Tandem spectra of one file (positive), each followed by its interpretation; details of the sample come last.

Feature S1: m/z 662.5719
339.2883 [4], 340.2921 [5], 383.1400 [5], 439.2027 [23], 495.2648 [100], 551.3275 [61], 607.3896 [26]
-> Ion formula C41H76NO5+; adduct and structure open. Much of the strong signal is not assigned to this ion. RT = 29.3 min

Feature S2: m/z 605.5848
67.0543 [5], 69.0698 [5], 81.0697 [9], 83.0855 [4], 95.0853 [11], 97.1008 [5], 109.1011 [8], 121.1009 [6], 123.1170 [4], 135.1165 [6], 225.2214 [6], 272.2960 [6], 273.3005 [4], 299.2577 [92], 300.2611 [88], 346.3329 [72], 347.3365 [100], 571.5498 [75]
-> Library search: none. No formula scored well. By mass alone: 135.1165 C10H15+, 121.1009 C9H13+, 109.1011 C8H13+, 97.1008 C7H13+, 95.0853 C7H11+, 81.0697 C6H9+. RT = 29.5 min

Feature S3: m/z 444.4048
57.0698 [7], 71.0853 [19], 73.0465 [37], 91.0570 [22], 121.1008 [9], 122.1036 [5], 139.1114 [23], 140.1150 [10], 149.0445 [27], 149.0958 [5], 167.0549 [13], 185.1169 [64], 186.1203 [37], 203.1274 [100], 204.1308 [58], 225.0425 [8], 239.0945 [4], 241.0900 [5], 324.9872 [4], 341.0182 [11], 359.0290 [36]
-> Likely formula C26H50O4 ([M+NH4]+, ion C26H54NO4+). Much of the strong signal is not assigned to this ion. RT = 29.4 min

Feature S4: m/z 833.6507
86.0963 [12] [C5H12N+], 146.9816 [11] [C2H5NaO4P+], 184.0732 [100], 185.0765 [23], 186.0777 [7], 650.5837 [25], 774.5718 [10]
-> Best ion formula, uncertain: C47H91N2NaO6P+. (p = 0.67). RT = 29.4 min

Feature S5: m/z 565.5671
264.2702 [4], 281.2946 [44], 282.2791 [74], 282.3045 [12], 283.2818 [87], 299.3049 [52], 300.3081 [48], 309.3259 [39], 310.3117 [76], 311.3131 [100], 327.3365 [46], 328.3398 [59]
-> Ion formula C36H73N2O2+; adduct and structure open. RT = 29.5 min

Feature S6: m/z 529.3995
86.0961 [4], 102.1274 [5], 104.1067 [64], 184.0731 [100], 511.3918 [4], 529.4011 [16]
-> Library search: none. Formula candidates: C32H53N2O4+ 0.85; C25H58N2O7P+ 0.12. Under C32H53N2O4+: fragment formulas: 104.1067 C5H14NO+, 102.1274 C6H16N+, 86.0961 C5H12N+. RT = 29.4 min

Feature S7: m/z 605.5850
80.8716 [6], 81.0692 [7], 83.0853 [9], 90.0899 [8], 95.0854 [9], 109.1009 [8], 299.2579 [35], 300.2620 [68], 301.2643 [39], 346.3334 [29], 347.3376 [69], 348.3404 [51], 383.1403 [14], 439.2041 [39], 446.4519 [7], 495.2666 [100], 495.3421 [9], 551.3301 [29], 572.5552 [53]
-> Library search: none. No formula scored well. By mass alone: 109.1009 C8H13+, 95.0854 C7H11+, 83.0853 C6H11+, 81.0692 C6H9+. RT = 29.5 min

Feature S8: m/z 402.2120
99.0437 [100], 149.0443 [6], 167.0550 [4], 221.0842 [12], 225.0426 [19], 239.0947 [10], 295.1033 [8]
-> Reads as siloxane background ion. (p = 0.95). RT = 29.5 min

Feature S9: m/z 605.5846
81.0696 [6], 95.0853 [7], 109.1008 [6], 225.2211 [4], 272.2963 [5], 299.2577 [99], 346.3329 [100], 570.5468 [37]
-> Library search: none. No formula scored well. Losses from the precursor: H2O + NH3 to 570.5468. By mass alone: 109.1008 C8H13+, 95.0853 C7H11+, 81.0696 C6H9+. RT = 29.4 min

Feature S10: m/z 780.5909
86.0962 [10] [C5H12N+], 146.9815 [21], 184.0731 [100] [C5H15NO4P+], 185.0764 [13], 576.5077 [6] [C33H71NO4P+], 598.4879 [9], 598.5653 [7], 640.5754 [8] [C39H79NO3P+]
-> Best ion formula, uncertain: C45H83NO7P+. (p = 0.69). RT = 29.3 min

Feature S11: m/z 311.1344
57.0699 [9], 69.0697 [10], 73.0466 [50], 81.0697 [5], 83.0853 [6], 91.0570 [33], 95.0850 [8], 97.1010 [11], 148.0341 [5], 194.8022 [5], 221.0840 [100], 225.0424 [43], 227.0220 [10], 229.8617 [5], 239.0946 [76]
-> Reads as siloxane background ion. (p = 0.95). RT = 29.5 min

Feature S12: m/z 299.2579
55.0542 [9] [C4H7+], 57.0333 [30] [C3H5O+], 57.0697 [100] [C4H9+], 58.0367 [10], 58.0730 [42], 67.0541 [14] [C5H7+], 69.0697 [24] [C5H9+], 70.0731 [7], 71.0853 [56] [C5H11+], 72.0886 [29], 77.9724 [5], 81.0695 [26] [C6H9+], 82.0729 [10], 83.0855 [14] [C6H11+], 84.0888 [9], 85.1008 [25] [C6H13+], 86.1041 [23], 95.0851 [37] [C7H11+], 96.0885 [22], 103.0756 [8] [C5H11O2+], 109.1007 [19] [C8H13+], 110.1043 [12], 111.1075 [6], 133.1009 [9] [C10H13+], 169.1956 [5] [C12H25+], 245.2359 [9]
-> Likely the lipid MG 15:0 (C18H36O4, [M+H-H2O]+). (p = 0.76). RT = 29.3 min

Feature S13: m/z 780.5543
86.0964 [17] [C5H12N+], 146.9817 [44], 184.0732 [100] [C5H15NO4P+], 575.5026 [14] [C37H67O4+], 597.4846 [46], 721.4761 [14] [C41H70O8P+], 780.5497 [11] [precursor]
-> Likely the lipid PC 36:5 (C44H78NO8P, [M+H]+). (p = 0.81). RT = 29.5 min

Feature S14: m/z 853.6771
86.0959 [15] [C5H12N+], 146.9809 [15] [C2H5NaO4P+], 184.0725 [24], 185.0758 [5], 670.6097 [100], 794.6008 [28] [C44H86NNaO7P+], 853.6743 [13] [precursor]
-> Likely the lipid SM 42:1;O3 (C47H95N2O7P, [M+Na]+). This scan alone may not settle the call. (p = 0.89). RT = 29.4 min

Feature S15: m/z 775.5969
86.0963 [16] [C5H12N+], 146.9816 [58], 184.0731 [100] [C5H15NO4P+], 185.0764 [21], 186.0775 [5], 314.3055 [13] [C19H40NO2+], 315.3086 [25], 570.5468 [17], 592.5285 [44] [C37H70NO4+], 716.5195 [15] [C39H75NO8P+], 775.5941 [14] [precursor]
-> Tentatively the lipid PC 34:2 (C42H80NO8P, [M+NH4]+). (p = 0.61). RT = 29.4 min

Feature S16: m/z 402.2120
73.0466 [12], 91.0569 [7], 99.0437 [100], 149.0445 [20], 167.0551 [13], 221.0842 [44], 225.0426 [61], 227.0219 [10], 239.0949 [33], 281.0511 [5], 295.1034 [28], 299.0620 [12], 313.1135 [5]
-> Reads as siloxane background ion. (p = 0.95). RT = 29.3 min

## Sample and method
Species: Homo sapiens
Instrument: Orbitrap Eclipse
Material: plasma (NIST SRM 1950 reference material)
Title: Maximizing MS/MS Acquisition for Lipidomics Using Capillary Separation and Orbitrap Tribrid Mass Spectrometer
Tags: lipidomics, nanoLC, tribrid instrument
